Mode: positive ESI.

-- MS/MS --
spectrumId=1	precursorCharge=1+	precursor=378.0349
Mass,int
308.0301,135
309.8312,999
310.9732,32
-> Likely inorganic or metal-containing ion. A better scan would help confirm this. Estimated probability 0.78. Observed at 8.3 min. Energy setting: 35.

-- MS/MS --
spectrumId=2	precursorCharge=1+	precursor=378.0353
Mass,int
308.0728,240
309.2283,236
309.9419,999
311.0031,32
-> Likely inorganic or metal-containing ion. A better scan would help confirm this. Estimated probability 0.78. Observed at 8.5 min. Energy setting: 35.

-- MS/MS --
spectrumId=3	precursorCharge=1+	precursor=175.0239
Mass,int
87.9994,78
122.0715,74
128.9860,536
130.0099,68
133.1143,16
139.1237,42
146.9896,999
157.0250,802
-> Likely inorganic or metal-containing ion. A better scan would help confirm this. Estimated probability 0.78. Observed at 8.9 min. Energy setting: 35.

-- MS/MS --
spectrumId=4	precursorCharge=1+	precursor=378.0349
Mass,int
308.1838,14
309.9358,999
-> Likely inorganic or metal-containing ion. A better scan would help confirm this. Estimated probability 0.78. Observed at 9.2 min. Energy setting: 35.

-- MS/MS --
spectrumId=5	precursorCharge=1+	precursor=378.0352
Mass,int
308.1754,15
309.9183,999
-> Likely inorganic or metal-containing ion. A better scan would help confirm this. Estimated probability 0.78. Observed at 9.1 min. Energy setting: 35.

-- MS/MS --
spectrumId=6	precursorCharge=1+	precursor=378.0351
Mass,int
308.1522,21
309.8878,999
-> Likely inorganic or metal-containing ion. A better scan would help confirm this. Estimated probability 0.78. Observed at 8.7 min. Energy setting: 35.

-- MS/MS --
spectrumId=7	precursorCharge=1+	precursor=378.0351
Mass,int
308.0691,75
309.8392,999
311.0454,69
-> Likely inorganic or metal-containing ion. A better scan would help confirm this. Estimated probability 0.78. Observed at 7.6 min. Energy setting: 35.

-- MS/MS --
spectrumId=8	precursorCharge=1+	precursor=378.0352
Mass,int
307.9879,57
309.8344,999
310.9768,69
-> Likely inorganic or metal-containing ion. A better scan would help confirm this. Estimated probability 0.78. Observed at 7.7 min. Energy setting: 35.

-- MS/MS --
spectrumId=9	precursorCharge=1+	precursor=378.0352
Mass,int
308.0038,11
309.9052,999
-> Likely inorganic or metal-containing ion. A better scan would help confirm this. Estimated probability 0.78. Observed at 9.1 min. Energy setting: 35.

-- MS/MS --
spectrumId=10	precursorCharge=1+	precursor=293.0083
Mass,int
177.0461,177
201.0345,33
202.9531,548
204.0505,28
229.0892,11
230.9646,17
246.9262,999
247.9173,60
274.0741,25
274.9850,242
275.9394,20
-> Likely inorganic or metal-containing ion. Estimated probability 0.65. Observed at 7.9 min. Energy setting: 35.

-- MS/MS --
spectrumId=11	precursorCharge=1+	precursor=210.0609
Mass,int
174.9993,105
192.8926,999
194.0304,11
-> Likely inorganic or metal-containing ion. A better scan would help confirm this. Estimated probability 0.78. Observed at 9.0 min. Energy setting: 35.

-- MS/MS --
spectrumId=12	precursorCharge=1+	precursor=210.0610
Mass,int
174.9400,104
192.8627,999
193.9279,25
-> Likely inorganic or metal-containing ion. A better scan would help confirm this. Estimated probability 0.78. Observed at 8.9 min. Energy setting: 35.

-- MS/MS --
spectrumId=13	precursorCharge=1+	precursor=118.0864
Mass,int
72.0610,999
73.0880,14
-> Tentative composition C5H12NO2+. A better scan would help confirm this. Much of the strong signal is not assigned to this ion. Observed at 7.2 min. Energy setting: 35.

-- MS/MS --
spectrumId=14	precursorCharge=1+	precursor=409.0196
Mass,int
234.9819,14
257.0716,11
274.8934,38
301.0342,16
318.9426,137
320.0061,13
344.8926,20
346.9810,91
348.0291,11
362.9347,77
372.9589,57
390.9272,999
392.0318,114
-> Likely inorganic or metal-containing ion. A better scan would help confirm this. Estimated probability 0.78. Observed at 8.9 min. Energy setting: 35.

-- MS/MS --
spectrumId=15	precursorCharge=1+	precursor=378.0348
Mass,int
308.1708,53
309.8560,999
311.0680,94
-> Likely inorganic or metal-containing ion. A better scan would help confirm this. Estimated probability 0.78. Observed at 8.3 min. Energy setting: 35.

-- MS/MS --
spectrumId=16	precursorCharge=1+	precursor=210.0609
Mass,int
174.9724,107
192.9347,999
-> Likely inorganic or metal-containing ion. A better scan would help confirm this. Estimated probability 0.78. Observed at 9.1 min. Energy setting: 35.

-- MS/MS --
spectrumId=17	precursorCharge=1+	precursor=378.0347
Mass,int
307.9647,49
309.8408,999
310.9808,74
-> Likely inorganic or metal-containing ion. A better scan would help confirm this. Estimated probability 0.78. Observed at 8.3 min. Energy setting: 35.

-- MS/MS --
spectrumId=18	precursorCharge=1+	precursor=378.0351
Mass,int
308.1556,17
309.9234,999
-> Likely inorganic or metal-containing ion. A better scan would help confirm this. Estimated probability 0.78. Observed at 9.2 min. Energy setting: 35.

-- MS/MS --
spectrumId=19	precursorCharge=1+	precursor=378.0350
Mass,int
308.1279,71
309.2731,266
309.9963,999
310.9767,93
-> Likely inorganic or metal-containing ion. A better scan would help confirm this. Estimated probability 0.78. Observed at 7.4 min. Energy setting: 35.

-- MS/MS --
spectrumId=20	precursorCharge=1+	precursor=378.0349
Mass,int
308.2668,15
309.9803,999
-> Likely inorganic or metal-containing ion. A better scan would help confirm this. Estimated probability 0.78. Observed at 9.2 min. Energy setting: 35.

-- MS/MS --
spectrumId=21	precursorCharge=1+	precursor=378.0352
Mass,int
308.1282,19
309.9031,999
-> Likely inorganic or metal-containing ion. A better scan would help confirm this. Estimated probability 0.78. Observed at 8.7 min. Energy setting: 35.

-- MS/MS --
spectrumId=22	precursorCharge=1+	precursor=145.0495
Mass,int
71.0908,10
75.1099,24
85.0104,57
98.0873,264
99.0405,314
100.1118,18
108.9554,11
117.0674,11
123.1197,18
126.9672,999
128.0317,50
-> Tentative composition C6H9O4+. Much of the strong signal is not assigned to this ion. Observed at 8.2 min. Energy setting: 35.

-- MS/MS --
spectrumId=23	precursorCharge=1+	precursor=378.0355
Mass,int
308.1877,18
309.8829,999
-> Likely inorganic or metal-containing ion. A better scan would help confirm this. Estimated probability 0.78. Observed at 8.8 min. Energy setting: 35.

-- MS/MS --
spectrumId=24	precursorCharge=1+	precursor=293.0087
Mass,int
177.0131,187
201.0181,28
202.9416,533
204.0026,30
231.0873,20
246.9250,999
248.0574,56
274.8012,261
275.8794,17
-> Likely inorganic or metal-containing ion. A better scan would help confirm this. Estimated probability 0.78. Observed at 7.3 min. Energy setting: 35.

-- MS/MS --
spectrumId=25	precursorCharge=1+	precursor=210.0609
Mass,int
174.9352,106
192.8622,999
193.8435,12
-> Likely inorganic or metal-containing ion. A better scan would help confirm this. Estimated probability 0.78. Observed at 9.0 min. Energy setting: 35.

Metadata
Listed for the study as a whole: Jatropha curcas, blank sample
Mass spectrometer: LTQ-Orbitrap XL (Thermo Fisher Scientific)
Run details: tissue: fruit; dev stage: stage 4; organism: Jatropha curcas; isolate: KDRI2022_SE15_JC0004
Study: Comparison of fruit metabolites among developmental stages of Jatropha curcas
